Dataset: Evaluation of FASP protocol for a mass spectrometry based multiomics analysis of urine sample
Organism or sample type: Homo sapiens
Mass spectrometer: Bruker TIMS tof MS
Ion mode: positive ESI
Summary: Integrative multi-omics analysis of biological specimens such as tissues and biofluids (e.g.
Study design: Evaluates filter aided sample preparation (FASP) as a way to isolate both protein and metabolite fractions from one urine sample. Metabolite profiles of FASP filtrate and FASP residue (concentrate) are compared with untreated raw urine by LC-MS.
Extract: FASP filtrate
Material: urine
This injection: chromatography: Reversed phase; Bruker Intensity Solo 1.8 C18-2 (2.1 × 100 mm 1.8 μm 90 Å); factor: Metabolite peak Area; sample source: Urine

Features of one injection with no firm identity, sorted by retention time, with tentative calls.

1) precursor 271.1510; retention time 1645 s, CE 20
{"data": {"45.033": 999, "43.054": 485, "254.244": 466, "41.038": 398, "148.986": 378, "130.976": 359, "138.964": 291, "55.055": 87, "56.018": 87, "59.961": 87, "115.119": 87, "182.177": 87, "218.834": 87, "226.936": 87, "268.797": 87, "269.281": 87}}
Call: By mass alone: 55.055 C4H7+, 45.033 C2H5O+, 43.054 C3H7+, 41.038 C3H5+.

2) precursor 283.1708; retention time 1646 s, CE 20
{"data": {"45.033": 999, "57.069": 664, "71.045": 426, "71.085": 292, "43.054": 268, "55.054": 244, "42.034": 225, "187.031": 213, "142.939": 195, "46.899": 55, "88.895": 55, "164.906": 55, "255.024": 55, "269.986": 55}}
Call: Best ion formula, uncertain: C12H27O7+. This scan alone may not settle the call. Estimated probability 0.81.
Peak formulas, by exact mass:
- 71.085: C5H11+
- 57.069: C4H9+
- 55.054: C4H7+
- 45.033: C2H5O+
- 43.054: C3H7+
Ranked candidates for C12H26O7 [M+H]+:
- Hexaethylene glycol, OCCOCCOCCOCCOCCOCCO, p=0.21
- none of these, p=0.79

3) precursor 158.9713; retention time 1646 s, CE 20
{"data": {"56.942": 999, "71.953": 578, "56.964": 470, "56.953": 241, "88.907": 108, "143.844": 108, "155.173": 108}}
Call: Likely inorganic or metal-containing ion. Estimated probability 0.65.

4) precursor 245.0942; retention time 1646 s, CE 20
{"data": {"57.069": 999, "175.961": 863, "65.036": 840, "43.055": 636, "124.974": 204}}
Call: By mass alone: 57.069 C4H9+, 43.055 C3H7+. The spectrum may be mixed.

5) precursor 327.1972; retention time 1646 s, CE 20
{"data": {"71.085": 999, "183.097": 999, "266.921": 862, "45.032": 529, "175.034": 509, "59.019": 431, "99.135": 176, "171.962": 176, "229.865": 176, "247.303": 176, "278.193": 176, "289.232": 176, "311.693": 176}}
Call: By mass alone: 71.085 C5H11+, 45.032 C2H5O+.

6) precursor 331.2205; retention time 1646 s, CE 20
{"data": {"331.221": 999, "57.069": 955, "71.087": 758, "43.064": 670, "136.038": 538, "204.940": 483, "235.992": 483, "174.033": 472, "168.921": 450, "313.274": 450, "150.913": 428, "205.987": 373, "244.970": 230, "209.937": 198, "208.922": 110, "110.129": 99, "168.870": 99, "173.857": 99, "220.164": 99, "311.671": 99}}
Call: By mass alone: 71.087 C5H11+, 57.069 C4H9+.

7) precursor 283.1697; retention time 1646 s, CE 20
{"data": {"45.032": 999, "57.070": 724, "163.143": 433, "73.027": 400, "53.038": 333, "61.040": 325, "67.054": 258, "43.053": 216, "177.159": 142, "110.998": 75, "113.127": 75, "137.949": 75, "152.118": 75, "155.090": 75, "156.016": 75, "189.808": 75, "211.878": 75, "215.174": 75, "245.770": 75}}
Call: Best ion formula, uncertain: C12H27O7+. This scan alone may not settle the call. Estimated probability 0.81.
Peak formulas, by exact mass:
- 73.027: C3H5O2+
- 67.054: C5H7+
- 57.070: C4H9+
- 53.038: C4H5+
- 45.032: C2H5O+
- 43.053: C3H7+
Ranked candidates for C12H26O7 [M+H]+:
- Hexaethylene glycol, OCCOCCOCCOCCOCCOCCO, p=0.21
- none of these, p=0.79

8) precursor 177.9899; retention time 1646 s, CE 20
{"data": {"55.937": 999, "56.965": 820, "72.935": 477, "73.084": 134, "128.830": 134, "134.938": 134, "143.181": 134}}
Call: Likely inorganic or metal-containing ion. This scan alone may not settle the call. Estimated probability 0.78.

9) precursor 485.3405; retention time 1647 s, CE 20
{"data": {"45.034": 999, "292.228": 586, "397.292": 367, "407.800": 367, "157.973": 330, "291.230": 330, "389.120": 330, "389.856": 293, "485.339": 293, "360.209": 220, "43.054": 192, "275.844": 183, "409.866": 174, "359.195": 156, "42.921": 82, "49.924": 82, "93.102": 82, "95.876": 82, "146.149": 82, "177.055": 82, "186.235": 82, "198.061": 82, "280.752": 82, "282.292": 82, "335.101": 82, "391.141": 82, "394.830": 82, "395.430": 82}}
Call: By mass alone: 45.034 C2H5O+, 43.054 C3H7+.

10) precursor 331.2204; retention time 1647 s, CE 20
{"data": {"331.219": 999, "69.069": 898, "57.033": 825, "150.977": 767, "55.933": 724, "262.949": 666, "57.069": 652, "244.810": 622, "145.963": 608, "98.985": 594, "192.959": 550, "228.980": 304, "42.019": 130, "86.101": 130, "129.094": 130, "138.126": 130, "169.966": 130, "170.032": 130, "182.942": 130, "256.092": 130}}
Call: By mass alone: 69.069 C5H9+, 57.069 C4H9+, 57.033 C3H5O+.

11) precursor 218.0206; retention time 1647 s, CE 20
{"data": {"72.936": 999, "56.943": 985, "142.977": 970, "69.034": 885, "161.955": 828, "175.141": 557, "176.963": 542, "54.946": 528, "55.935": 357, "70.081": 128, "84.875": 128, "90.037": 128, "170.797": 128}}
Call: Likely inorganic or metal-containing ion. Estimated probability 0.65.

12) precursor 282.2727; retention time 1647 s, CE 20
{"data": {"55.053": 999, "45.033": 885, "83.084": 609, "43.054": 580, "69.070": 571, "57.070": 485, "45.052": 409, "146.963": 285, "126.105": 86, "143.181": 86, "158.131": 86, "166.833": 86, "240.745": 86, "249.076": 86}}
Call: By mass alone: 69.070 C5H9+, 57.070 C4H9+, 55.053 C4H7+, 45.033 C2H5O+, 43.054 C3H7+.

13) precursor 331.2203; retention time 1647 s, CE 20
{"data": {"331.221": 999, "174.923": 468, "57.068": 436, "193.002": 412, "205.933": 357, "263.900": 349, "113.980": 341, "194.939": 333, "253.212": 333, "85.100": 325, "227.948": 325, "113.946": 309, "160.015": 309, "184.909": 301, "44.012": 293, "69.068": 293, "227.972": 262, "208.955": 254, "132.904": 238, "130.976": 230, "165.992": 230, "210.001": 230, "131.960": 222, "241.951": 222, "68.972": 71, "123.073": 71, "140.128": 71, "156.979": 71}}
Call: By mass alone: 85.100 C6H13+, 69.068 C5H9+.

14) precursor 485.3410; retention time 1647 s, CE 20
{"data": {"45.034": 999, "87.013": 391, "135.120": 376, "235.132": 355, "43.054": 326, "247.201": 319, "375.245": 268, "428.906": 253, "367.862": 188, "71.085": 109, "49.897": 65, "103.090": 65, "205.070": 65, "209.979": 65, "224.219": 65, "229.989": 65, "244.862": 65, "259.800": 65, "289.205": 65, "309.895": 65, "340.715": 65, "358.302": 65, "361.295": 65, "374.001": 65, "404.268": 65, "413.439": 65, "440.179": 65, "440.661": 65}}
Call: By mass alone: 71.085 C5H11+, 45.034 C2H5O+, 43.054 C3H7+.

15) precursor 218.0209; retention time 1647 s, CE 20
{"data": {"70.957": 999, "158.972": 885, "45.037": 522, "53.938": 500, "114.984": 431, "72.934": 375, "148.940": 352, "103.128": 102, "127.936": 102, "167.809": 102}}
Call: Likely inorganic or metal-containing ion. Estimated probability 0.65.

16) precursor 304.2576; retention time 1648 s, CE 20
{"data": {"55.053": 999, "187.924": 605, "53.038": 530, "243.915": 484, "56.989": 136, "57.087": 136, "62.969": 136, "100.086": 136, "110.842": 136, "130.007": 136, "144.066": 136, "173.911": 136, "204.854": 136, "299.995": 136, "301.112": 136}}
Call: Best ion formula, uncertain: C18H35NNaO+. This ion alone may not settle the call. Some main peaks are unassigned, so the spectrum may be mixed.

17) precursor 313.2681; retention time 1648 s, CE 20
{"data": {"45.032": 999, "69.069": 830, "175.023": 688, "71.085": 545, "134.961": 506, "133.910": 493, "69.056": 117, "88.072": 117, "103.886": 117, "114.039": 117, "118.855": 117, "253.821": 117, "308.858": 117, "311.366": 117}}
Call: Best ion formula, uncertain: C19H37O3+. This scan alone may not settle the call. Some main peaks are unassigned, so the spectrum may be mixed.

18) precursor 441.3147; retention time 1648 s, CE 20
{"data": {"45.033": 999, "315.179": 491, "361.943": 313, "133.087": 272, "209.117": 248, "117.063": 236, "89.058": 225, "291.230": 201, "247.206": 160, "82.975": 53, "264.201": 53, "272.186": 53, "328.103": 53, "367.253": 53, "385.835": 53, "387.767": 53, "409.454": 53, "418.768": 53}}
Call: By mass alone: 89.058 C4H9O2+, 45.033 C2H5O+. Possible markers: 89.058 (polyethylene glycol unit).

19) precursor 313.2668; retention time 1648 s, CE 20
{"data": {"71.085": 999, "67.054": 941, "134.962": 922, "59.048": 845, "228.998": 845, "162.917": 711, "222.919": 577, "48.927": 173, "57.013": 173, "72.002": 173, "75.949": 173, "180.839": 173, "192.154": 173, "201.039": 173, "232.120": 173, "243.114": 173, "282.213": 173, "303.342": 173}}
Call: By mass alone: 71.085 C5H11+, 59.048 C3H7O+.
